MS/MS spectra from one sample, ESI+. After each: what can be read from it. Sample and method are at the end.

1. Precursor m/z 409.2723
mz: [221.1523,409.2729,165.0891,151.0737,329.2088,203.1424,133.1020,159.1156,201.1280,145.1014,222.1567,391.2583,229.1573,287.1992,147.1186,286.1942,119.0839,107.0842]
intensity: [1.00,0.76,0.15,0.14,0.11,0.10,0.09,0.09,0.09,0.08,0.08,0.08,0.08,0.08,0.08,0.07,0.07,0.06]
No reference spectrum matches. No confident formula. Small ions: 145.1014 C11H13+. tR 496 s.

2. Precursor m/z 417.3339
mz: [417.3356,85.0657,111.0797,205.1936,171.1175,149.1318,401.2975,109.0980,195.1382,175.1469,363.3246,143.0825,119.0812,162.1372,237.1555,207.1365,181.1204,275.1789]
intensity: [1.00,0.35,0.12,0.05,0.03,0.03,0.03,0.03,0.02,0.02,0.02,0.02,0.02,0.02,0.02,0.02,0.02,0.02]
Best ion formula, uncertain: C27H45O3+. A better scan would help confirm this. tR 514 s.

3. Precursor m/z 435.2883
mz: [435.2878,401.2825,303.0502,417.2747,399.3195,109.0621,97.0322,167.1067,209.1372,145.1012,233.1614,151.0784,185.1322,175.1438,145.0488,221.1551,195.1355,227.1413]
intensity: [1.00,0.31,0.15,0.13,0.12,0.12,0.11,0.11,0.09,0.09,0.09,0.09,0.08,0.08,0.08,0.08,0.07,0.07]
Best ion formula, uncertain: C29H39O3+. tR 487 s.

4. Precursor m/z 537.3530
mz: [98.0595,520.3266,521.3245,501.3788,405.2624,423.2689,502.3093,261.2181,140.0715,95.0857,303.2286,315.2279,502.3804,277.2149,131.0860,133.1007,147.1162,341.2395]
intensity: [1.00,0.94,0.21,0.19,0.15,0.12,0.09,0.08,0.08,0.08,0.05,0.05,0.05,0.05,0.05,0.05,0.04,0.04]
label: ["C5H8NO+","C29H46NO7+",null,null,"C24H37O5+",null,null,null,null,"C7H11+",null,"C16H31N2O4+",null,"C18H29O2+","C10H11+",null,"C11H15+",null]
Best ion formula, uncertain: C29H49N2O7+. (p = 0.58). tR 508 s.

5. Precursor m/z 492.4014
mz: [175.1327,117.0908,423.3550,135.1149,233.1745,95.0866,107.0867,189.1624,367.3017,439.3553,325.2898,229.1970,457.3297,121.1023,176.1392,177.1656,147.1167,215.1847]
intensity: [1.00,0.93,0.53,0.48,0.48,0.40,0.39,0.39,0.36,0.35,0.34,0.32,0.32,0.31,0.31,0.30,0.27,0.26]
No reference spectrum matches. No confident formula. Small ions: 147.1167 C11H15+, 117.0908 C6H13O2+. tR 549 s.

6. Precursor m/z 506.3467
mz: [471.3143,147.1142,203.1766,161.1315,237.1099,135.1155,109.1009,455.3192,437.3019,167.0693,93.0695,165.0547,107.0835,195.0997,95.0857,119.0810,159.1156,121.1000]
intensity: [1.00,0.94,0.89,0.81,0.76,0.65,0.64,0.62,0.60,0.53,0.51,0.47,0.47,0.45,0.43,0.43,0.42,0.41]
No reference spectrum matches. No confident formula. Small ions: 119.0810 C4H11N2O2+, 109.1009 C8H13+, 95.0857 C7H11+, 93.0695 C7H9+. tR 545 s.

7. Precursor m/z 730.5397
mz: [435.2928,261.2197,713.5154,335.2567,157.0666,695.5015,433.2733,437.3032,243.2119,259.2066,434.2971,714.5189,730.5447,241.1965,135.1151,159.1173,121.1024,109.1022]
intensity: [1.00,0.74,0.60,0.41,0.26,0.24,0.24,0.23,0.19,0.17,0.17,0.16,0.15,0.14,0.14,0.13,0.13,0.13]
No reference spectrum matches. No confident formula. Precursor loses H2O + NH3 to 695.5015. tR 486 s.

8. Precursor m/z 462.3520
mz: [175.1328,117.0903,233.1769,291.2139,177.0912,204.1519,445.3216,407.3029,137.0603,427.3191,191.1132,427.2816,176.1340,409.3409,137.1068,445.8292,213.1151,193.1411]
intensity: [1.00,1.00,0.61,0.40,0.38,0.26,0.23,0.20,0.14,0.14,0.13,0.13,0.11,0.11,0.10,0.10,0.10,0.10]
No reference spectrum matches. Ranked ion formulas (unconfirmed): C23H48N3O6+ 0.09. Small ions: 137.1068 C8H13N2+. tR 503 s.

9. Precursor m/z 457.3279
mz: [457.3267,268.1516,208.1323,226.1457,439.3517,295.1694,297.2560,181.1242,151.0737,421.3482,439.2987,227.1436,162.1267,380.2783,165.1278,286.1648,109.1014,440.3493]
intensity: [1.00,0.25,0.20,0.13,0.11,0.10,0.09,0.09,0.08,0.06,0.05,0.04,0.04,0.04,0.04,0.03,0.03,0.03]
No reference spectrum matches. No confident formula. Small ions: 162.1267 C11H16N+, 109.1014 C8H13+. tR 519 s.

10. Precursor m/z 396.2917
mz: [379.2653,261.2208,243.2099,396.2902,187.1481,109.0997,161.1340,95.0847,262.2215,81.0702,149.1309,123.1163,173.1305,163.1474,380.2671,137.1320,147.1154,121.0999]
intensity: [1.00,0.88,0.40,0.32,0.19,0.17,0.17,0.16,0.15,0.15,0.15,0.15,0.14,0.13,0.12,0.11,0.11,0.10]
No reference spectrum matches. No confident formula. Precursor loses NH3 to 379.2653. Small ions: 163.1474 C12H19+, 137.1320 C10H17+, 95.0847 C7H11+, 81.0702 C6H9+. tR 488 s.

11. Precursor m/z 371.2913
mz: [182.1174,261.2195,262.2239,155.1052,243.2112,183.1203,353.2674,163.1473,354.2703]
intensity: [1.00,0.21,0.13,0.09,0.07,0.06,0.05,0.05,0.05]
label: ["C10H16NO2+",null,null,null,"C18H27+",null,null,"C12H19+",null]
Best ion formula, uncertain: C20H39N2O4+. A better scan would help confirm this. (p = 0.60). tR 500 s.

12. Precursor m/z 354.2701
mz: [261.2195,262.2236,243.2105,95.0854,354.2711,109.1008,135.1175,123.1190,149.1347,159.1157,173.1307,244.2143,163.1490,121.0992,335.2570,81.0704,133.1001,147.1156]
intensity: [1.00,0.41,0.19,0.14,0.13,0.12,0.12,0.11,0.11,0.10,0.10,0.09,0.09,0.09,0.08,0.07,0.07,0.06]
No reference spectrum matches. No confident formula. Small ions: 109.1008 C8H13+, 95.0854 C7H11+. tR 486 s.

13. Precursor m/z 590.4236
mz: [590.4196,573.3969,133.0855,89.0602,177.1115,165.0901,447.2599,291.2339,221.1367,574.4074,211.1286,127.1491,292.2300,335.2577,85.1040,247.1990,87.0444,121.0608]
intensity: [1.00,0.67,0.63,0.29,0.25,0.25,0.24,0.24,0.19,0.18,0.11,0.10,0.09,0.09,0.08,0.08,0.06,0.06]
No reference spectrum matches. No confident formula. Precursor loses NH3 to 573.3969. Small ions: 89.0602 C4H9O2+, 87.0444 C4H7O2+. tR 483 s.

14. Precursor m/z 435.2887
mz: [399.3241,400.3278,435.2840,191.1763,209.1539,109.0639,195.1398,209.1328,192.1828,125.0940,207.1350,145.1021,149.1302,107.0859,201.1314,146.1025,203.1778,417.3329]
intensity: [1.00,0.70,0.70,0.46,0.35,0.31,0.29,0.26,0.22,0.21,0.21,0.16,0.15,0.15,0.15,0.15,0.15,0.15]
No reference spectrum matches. No confident formula. Small ions: 107.0859 C8H11+. tR 531 s.

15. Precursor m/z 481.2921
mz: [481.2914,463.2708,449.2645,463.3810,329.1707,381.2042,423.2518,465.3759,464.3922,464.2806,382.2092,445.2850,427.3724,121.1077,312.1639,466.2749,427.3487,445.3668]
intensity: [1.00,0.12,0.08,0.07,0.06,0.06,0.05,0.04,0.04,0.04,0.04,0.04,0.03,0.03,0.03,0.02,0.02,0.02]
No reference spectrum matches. No confident formula. Precursor loses CH4O to 449.2645. tR 522 s.

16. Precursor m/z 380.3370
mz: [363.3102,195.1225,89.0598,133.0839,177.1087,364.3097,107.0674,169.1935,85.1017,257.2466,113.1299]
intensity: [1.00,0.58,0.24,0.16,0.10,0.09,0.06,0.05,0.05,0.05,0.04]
label: ["C20H43O5+","C8H19O5+",null,null,null,null,null,null,"C6H13+",null,null]
Likely 3,6,9,12-Tetraoxatetracosan-1-ol, CCCCCCCCCCCCOCCOCCOCCOCCO or a close isomer (C20H42O5, [M+NH4]+). Likely class: Organooxygen compounds. A better scan would help confirm this. (p = 0.79). tR 511 s.
Ranked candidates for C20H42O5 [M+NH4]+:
0.79 3,6,9,12-Tetraoxatetracosan-1-ol, CCCCCCCCCCCCOCCOCCOCCOCCO
0.21 not listed

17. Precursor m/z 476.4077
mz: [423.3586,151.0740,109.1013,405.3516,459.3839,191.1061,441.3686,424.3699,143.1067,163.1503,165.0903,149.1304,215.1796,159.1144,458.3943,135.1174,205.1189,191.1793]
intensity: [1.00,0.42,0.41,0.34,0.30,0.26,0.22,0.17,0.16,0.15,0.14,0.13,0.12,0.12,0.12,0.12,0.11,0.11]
label: [null,"C9H11O2+","C8H13+","C30H45+","C30H51O3+","C12H15O2+",null,"C30H48O+•","C8H15O2+",null,"C10H13O2+",null,"C16H23+",null,null,null,null,"C14H23+"]
Likely formula C30H50O3 ([M+NH4]+, ion C30H54NO3+). A better scan would help confirm this. (p = 0.78). tR 545 s.

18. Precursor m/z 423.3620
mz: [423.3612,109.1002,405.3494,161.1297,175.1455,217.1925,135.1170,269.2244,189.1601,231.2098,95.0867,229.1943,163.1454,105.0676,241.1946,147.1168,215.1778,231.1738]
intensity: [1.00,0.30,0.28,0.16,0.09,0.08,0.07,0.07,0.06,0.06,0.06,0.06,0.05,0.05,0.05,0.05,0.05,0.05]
Composition C30H47O+; not identified further. tR 548 s.

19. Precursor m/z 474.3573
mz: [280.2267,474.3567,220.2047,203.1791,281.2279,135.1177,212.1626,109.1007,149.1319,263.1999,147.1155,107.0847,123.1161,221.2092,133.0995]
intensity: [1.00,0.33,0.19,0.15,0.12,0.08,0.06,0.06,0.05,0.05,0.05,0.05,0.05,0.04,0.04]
label: ["C17H30NO2+","C29H48NO4+ (precursor)","C15H26N+","C15H23+",null,null,null,"C8H13+",null,"C17H27O2+","C11H15+","C8H11+",null,null,null]
Best ion formula, uncertain: C29H48NO4+. (p = 0.74). tR 523 s.

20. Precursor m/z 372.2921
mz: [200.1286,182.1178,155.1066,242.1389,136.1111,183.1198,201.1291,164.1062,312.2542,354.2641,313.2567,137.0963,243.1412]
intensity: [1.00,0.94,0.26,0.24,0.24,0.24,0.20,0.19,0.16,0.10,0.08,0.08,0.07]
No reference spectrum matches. No confident formula. Small ions: 155.1066 C9H15O2+, 137.0963 C9H13O+, 136.1111 C9H14N+. tR 525 s.

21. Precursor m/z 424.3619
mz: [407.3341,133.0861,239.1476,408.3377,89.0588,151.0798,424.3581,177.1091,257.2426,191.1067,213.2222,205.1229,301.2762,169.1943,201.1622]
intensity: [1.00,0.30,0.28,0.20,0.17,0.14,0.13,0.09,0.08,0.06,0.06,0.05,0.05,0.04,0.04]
label: ["C22H47O6+",null,"C10H23O6+",null,null,null,"C22H50NO6+ (precursor)",null,null,null,null,null,null,"C12H25+",null]
Likely Laureth-5, CCCCCCCCCCCCOCCOCCOCCOCCOCCO or a close isomer (C22H46O6, [M+NH4]+). Likely class: Organooxygen compounds. (p = 0.81). tR 513 s.
Ranked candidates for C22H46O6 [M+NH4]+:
0.39 Laureth-5, CCCCCCCCCCCCOCCOCCOCCOCCOCCO
0.03 CCCCCCCCC(C)CCOCCOCCOCCOCCOCCO
0.58 not listed

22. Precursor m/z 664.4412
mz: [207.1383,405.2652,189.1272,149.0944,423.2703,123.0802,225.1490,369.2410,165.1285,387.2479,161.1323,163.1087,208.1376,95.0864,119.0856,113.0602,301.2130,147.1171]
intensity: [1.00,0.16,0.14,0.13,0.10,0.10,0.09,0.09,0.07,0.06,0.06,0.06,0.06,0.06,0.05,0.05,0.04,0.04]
label: ["C13H19O2+",null,"C13H17O+",null,null,"C8H11O+",null,"C24H33O3+",null,null,null,null,null,null,"C9H11+","C6H9O2+",null,"C11H15+"]
Likely formula C37H58O9 ([M+NH4]+, ion C37H62NO9+). (p = 0.84). tR 532 s.

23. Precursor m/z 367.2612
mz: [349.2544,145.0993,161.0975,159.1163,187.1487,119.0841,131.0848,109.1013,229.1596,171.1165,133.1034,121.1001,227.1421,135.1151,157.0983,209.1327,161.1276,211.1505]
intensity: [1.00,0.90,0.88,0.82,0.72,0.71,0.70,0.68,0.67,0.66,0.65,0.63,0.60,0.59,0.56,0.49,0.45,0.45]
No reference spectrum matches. No confident formula. Small ions: 171.1165 C13H15+, 159.1163 C12H15+, 131.0848 C10H11+, 109.1013 C8H13+. tR 520 s.

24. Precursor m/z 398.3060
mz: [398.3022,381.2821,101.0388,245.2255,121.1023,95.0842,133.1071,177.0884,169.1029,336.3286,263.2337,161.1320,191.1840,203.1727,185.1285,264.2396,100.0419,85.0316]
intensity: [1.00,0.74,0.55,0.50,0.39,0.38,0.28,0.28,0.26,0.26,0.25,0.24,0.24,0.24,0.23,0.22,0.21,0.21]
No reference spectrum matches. No confident formula. Small ions: 101.0388 C8H5+. tR 542 s.

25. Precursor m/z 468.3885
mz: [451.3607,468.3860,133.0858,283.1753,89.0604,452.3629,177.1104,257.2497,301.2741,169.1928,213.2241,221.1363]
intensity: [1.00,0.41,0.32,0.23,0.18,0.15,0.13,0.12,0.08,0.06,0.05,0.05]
label: ["C24H51O7+","C24H54NO7+ (precursor)",null,"C12H27O7+",null,null,null,null,null,null,null,null]
Best ion formula, uncertain: C24H54NO7+. The call may need more than this one scan. (p = 0.72). tR 516 s.

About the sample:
Organism or sample type: Euphorbia hirta
Mass spectrometer: Maxis II q-TOF
Preparation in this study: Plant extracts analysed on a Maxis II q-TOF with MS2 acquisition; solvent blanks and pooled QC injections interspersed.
Study: Various plant parts
Accession: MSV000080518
